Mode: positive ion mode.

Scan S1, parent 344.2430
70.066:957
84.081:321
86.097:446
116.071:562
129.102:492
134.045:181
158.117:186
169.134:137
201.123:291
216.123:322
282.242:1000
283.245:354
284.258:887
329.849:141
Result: Ion C18H34NO5+, likely [M+H]+ of C18H33NO5; structure open. Retention 2.3 min.
Ranked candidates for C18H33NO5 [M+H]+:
N-Myristoyl Aspartic acid, CCCCCCCCCCCCCC(=O)NC(CC(=O)O)C(=O)O 0.22
2-[carboxymethyl(tetradecanoyl)amino]acetic acid, CCCCCCCCCCCCCC(=O)N(CC(=O)O)CC(=O)O 0.06
other 0.72
Fragment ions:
216.123 C10H18NO4+
158.117 C8H16NO2+
134.045 C4H8NO4+
116.071 C5H10NO2+
86.097 C5H12N+
84.081 C5H10N+
70.066 C4H8N+

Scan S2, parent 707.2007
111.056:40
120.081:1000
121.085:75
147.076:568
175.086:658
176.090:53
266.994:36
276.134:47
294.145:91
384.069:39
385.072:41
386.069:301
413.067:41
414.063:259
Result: Fragments with one fitting formula: 147.076 C5H11N2O3+, 120.081 C8H10N+. Possible markers: 120.081 (phenylalanine immonium). Retention 2.3 min.

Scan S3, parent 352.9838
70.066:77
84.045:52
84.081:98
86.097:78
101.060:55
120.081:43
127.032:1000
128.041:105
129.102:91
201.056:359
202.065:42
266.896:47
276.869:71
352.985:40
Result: Fragments with one fitting formula: 129.102 C6H13N2O+, 101.060 C5H9O2+, 86.097 C5H12N+, 84.081 C5H10N+, 84.045 C4H6NO+, 70.066 C4H8N+. Retention 2.3 min.

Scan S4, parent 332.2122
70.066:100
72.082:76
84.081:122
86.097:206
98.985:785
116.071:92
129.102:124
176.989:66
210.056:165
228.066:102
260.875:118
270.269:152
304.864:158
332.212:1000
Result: Fragments with one fitting formula: 129.102 C6H13N2O+, 116.071 C5H10NO2+, 86.097 C5H12N+, 84.081 C5H10N+, 72.082 C4H10N+, 70.066 C4H8N+. Possible markers: 86.097 (leucine or isoleucine immonium), 84.081 (lysine or pipecolate immonium). Retention 2.4 min.

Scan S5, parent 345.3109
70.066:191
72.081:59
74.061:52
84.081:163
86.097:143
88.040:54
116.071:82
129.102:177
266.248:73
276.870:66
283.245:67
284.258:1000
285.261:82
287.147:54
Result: Tentative composition C19H41N2O3+. Retention 2.4 min.

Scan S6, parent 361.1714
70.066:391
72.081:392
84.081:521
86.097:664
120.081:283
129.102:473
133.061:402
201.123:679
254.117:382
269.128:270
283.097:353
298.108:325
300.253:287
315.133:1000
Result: Ion C14H25N4O7+, likely [M+H]+ of C14H24N4O7; structure open. Likely class: Polypeptides. Retention 2.6 min.
Fragment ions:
201.123 C9H17N2O3+
133.061 C4H9N2O3+
129.102 C6H13N2O+
120.081 C8H10N+
86.097 C5H12N+
84.081 C5H10N+
72.081 C4H10N+
70.066 C4H8N+

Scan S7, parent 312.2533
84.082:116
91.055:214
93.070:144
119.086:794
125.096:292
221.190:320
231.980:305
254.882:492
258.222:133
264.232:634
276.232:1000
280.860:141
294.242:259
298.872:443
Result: Ion formula C18H34NO3+; adduct and structure open. Retention 2.7 min.
Fragment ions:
264.232 C17H30NO+ loss of CH4O2
258.222 C18H28N+ loss of 3 H2O
221.190 C15H25O+ loss of C3H9NO2
125.096 C8H13O+
119.086 C9H11+
93.070 C7H9+
91.055 C7H7+
84.082 C5H10N+

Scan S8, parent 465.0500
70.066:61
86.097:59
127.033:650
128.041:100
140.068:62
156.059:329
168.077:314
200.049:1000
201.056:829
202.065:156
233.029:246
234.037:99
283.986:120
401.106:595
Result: Fragments with one fitting formula: 168.077 C7H10N3O2+, 86.097 C5H12N+, 70.066 C4H8N+. Retention 2.8 min.

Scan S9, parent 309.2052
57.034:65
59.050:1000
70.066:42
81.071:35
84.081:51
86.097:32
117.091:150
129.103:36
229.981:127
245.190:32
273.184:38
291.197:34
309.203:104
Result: Fragments with one fitting formula: 117.091 C6H13O2+, 84.081 C5H10N+. Retention 2.8 min.

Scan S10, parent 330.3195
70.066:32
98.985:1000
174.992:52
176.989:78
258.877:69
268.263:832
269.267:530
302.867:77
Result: Tentative composition C19H41N2O2+. The selected precursor is its M+1 isotope peak. Retention 2.9 min.

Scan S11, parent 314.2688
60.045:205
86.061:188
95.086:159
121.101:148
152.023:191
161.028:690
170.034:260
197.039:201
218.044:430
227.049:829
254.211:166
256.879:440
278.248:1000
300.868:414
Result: Ion C18H36NO3+, likely [M+H]+ of C18H35NO3; structure open. Much of the strong signal is not assigned to this ion. Retention 3.0 min.

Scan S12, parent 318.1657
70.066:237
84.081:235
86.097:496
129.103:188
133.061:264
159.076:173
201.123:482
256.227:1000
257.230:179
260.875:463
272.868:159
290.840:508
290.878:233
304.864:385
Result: Ion C13H24N3O6+, likely [M+H]+ of C13H23N3O6; structure open. Much of the strong signal is not assigned to this ion. Retention 3.1 min.

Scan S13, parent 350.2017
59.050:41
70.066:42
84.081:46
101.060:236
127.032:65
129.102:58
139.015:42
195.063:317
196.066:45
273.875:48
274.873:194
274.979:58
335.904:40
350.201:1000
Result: Fragments with one fitting formula: 129.102 C6H13N2O+, 101.060 C5H9O2+, 84.081 C5H10N+, 70.066 C4H8N+, 59.050 C3H7O+. Retention 3.4 min.

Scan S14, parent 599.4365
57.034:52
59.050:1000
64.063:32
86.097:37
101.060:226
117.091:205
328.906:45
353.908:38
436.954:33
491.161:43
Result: [M+H]+ of C30H62O11; a weak lead is CC(O)COC(C)COC(C)COC(C)COC(C)COCC(C)OCC(C)OCC(C)OCC(C)OCC(C)O or something close to it. Retention 3.7 min.
Ranked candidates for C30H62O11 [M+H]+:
PPG (10), CC(O)COC(C)COC(C)COC(C)COC(C)COC(C)COC(C)COC(C)COC(C)COC(C)CO 0.30
CC(O)COC(C)COC(C)COC(C)COC(C)COCC(C)OCC(C)OCC(C)OCC(C)OCC(C)O 0.13
other 0.57
Fragment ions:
117.091 C6H13O2+
101.060 C5H9O2+
59.050 C3H7O+
57.034 C3H5O+

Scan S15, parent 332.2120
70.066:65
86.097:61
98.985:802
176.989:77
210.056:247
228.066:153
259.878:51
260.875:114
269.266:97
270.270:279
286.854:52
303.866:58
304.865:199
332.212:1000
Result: Fragments with one fitting formula: 86.097 C5H12N+, 70.066 C4H8N+. Retention 3.8 min.

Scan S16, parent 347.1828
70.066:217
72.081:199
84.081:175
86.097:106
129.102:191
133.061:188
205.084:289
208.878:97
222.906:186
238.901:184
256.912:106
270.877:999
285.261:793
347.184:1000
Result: Fragments with one fitting formula: 129.102 C6H13N2O+, 86.097 C5H12N+, 84.081 C5H10N+, 72.081 C4H10N+, 70.066 C4H8N+. Possible markers: 84.081 (lysine or pipecolate immonium), 70.066 (proline immonium). Retention 4.2 min.

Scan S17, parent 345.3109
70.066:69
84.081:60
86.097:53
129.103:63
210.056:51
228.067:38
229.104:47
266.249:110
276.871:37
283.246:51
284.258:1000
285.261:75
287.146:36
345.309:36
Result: Ranked ion formulas (unconfirmed): C19H41N2O3+ (score 0.59, explains 56%). Top candidate: [M+H]+ of C19H40N2O3. Under C19H41N2O3+: peaks explained: 284.258 C17H34NO2+, 266.249 C17H32NO+, 129.103 C6H13N2O+, 86.097 C5H12N+, 84.081 C5H10N+, 70.066 C4H8N+. Retention 4.3 min.

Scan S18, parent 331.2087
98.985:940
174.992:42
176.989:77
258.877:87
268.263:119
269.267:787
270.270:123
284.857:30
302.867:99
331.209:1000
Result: Ion formula C15H32NaO6+; adduct and structure open. This ion alone may not settle the call. Retention 4.4 min.

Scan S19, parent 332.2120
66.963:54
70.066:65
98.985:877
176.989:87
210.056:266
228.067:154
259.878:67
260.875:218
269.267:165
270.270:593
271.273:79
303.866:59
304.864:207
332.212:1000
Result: Fragments with one fitting formula: 70.066 C4H8N+. Retention 4.6 min.

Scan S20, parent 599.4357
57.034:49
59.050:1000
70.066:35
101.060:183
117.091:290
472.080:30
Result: [M+H]+ of C30H62O11; a weak lead is CC(O)COC(C)COC(C)COC(C)COC(C)COCC(C)OCC(C)OCC(C)OCC(C)OCC(C)O or something close to it. Likely class: Organooxygen compounds. Retention 4.7 min.
Ranked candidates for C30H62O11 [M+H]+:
PPG (10), CC(O)COC(C)COC(C)COC(C)COC(C)COC(C)COC(C)COC(C)COC(C)COC(C)CO 0.30
CC(O)COC(C)COC(C)COC(C)COC(C)COCC(C)OCC(C)OCC(C)OCC(C)OCC(C)O 0.13
other 0.57
Fragment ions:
117.091 C6H13O2+
101.060 C5H9O2+
59.050 C3H7O+
57.034 C3H5O+

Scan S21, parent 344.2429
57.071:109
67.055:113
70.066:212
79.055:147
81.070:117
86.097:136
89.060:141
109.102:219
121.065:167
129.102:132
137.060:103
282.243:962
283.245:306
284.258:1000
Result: [M+H]+ of C18H33NO5; a weak lead is N-Myristoyl Aspartic acid, CCCCCCCCCCCCCC(=O)NC(CC(=O)O)C(=O)O or something close to it. Retention 4.7 min.
Ranked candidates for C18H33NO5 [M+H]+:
N-Myristoyl Aspartic acid, CCCCCCCCCCCCCC(=O)NC(CC(=O)O)C(=O)O 0.23
2-[carboxymethyl(tetradecanoyl)amino]acetic acid, CCCCCCCCCCCCCC(=O)N(CC(=O)O)CC(=O)O 0.06
other 0.71
Fragment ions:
282.243 C17H32NO2+ loss of CH2O3
137.060 C8H9O2+
121.065 C8H9O+
109.102 C8H13+
86.097 C5H12N+
81.070 C6H9+
79.055 C6H7+
70.066 C4H8N+
67.055 C5H7+
57.071 C4H9+

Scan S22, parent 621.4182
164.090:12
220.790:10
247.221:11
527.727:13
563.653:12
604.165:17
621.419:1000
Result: Ion formula C30H62NaO11+; adduct and structure open. This ion alone may not settle the call. Retention 4.7 min.

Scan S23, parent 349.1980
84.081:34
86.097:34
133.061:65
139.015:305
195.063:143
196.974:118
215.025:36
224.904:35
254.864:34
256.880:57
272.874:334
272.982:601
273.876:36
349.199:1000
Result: Fragments with one fitting formula: 86.097 C5H12N+, 84.081 C5H10N+. Retention 4.9 min.

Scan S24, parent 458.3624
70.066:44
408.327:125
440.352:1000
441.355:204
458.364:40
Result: Tentative composition C29H48NO3+. Retention 5.0 min.
Fragment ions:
458.364 C29H48NO3+ (precursor)
440.352 C29H46NO2+ loss of H2O
408.327 C28H42NO+ loss of CH6O2
70.066 C4H8N+

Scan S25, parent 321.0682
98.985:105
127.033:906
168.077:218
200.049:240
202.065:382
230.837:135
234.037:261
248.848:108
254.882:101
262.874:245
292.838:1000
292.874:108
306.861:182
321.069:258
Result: Ion C10H17N4O4S2+, likely [M+H]+ of C10H16N4O4S2; structure open. Retention 5.0 min.
Ranked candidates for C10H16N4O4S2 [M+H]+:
Cn1cnc(SSCC(N)C(=O)O)c1CC(N)C(=O)O (in silico) 0.10
other 0.90
Fragment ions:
321.069 C10H17N4O4S2+ (precursor)
234.037 C7H12N3O2S2+ loss of C3H5NO2
202.065 C7H12N3O2S+
200.049 C7H10N3O2S+
168.077 C7H10N3O2+
127.033 C5H7N2S+

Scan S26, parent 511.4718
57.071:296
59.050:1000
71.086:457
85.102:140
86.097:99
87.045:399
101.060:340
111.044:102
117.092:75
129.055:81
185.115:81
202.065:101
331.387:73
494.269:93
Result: Tentative composition C32H63O4+. Retention 5.1 min.
Fragment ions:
129.055 C6H9O3+
117.092 C6H13O2+
111.044 C6H7O2+
101.060 C5H9O2+
87.045 C4H7O2+
85.102 C6H13+
71.086 C5H11+
59.050 C3H7O+
57.071 C4H9+

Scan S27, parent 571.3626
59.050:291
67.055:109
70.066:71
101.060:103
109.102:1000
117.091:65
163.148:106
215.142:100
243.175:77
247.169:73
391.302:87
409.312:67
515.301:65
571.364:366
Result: Tentative composition C34H51O7+. Retention 5.2 min.
Fragment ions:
571.364 C34H51O7+ (precursor)
515.301 C30H43O7+ loss of C4H8
409.312 C28H41O2+
243.175 C17H23O+
117.091 C6H13O2+
109.102 C8H13+
101.060 C5H9O2+
67.055 C5H7+
59.050 C3H7O+

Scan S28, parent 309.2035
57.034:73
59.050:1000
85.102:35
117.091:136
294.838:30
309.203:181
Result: Tentative composition C16H30NaO4+. This spectrum alone may not be enough to confirm it. Retention 5.4 min.
Ranked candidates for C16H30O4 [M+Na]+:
3-butanoyloxydodecanoic acid, CCCCCCCCCC(CC(=O)O)OC(=O)CCC 0.28
other 0.72
Fragment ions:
309.203 C16H30NaO4+ (precursor)
117.091 C6H13O2+
59.050 C3H7O+
57.034 C3H5O+

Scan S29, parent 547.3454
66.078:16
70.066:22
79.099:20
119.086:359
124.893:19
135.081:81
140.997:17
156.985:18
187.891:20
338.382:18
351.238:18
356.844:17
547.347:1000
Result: Tentative composition C26H52NaO10+. This ion alone may not settle the call. Retention 5.5 min.
Fragment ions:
547.347 C26H52NaO10+ (precursor)
351.238 C17H35O7+
135.081 C9H11O+
119.086 C9H11+

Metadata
Source: Bathymodiolus azoricus
Acquired on: Q Exactive
Preparation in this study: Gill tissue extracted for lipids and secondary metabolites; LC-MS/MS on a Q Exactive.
Sample metadata: material: gill tissue
Project: Bathymodiolus comp
